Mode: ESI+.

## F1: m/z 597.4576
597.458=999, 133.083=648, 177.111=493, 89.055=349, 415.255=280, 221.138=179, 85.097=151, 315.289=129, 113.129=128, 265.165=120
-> C31H65O10+; most likely C31H64O10 as [M+H]+. No structure assigned. RT = 4.8 min

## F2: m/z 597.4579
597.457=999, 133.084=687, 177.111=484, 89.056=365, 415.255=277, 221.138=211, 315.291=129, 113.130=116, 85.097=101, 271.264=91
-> C31H65O10+; most likely C31H64O10 as [M+H]+. No structure assigned. RT = 4.9 min

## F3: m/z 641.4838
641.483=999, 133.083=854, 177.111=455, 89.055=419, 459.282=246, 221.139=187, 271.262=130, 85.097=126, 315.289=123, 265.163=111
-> Tentative composition C33H69O11+. This scan alone may not settle the call. RT = 4.9 min

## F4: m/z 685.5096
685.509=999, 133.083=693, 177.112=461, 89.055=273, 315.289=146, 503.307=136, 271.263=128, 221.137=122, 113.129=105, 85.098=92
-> The ion is C35H73O12+. RT = 4.9 min

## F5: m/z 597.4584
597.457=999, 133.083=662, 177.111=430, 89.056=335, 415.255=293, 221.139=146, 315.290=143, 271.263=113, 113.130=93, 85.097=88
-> C31H65O10+; most likely C31H64O10 as [M+H]+. No structure assigned. RT = 4.9 min

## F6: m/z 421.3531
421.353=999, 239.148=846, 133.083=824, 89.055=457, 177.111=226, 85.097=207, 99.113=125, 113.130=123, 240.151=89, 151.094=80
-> The ion is C23H49O6+. This scan alone may not settle the call. RT = 4.9 min

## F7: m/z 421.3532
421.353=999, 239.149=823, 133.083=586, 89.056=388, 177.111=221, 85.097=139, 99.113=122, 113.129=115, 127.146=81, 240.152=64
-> The ion is C23H49O6+. This scan alone may not settle the call. RT = 4.9 min

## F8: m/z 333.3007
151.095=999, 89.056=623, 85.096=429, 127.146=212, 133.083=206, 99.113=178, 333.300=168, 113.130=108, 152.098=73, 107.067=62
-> Tentative composition C19H41O4+. This scan alone may not settle the call. Some main peaks are unassigned, so the spectrum may be mixed. RT = 4.9 min

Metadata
Organism: Homo sapiens
Acquired on: maXis
Clinical group: healthy
Material: skin
Data set: DrugMetabolism
